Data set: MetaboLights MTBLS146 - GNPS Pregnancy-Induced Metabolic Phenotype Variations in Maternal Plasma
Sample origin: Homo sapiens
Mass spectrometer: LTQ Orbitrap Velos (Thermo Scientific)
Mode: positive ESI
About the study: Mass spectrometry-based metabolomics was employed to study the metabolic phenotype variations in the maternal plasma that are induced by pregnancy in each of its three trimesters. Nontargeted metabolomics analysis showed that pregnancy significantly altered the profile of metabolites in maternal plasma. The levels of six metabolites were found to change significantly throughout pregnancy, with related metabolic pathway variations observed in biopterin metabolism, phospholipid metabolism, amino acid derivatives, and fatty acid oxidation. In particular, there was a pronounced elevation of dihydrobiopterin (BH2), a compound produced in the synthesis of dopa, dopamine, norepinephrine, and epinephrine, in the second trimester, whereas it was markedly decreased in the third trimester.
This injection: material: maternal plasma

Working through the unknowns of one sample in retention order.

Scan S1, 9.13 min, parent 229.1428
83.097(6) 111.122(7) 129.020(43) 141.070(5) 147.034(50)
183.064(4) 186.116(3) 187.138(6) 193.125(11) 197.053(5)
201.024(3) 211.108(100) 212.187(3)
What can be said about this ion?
Best ion formula, uncertain: C12H21O4+. This scan alone may not settle the call. Much of the strong signal is not assigned to this ion.

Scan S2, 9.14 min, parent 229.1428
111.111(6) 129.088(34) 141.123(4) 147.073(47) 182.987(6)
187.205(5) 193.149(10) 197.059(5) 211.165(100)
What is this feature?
Best ion formula, uncertain: C12H21O4+. This scan alone may not settle the call. Much of the strong signal is not assigned to this ion.

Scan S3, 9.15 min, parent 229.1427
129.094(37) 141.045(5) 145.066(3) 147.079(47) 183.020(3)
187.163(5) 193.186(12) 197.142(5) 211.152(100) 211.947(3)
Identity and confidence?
Best ion formula, uncertain: C12H21O4+. This scan alone may not settle the call. Much of the strong signal is not assigned to this ion.
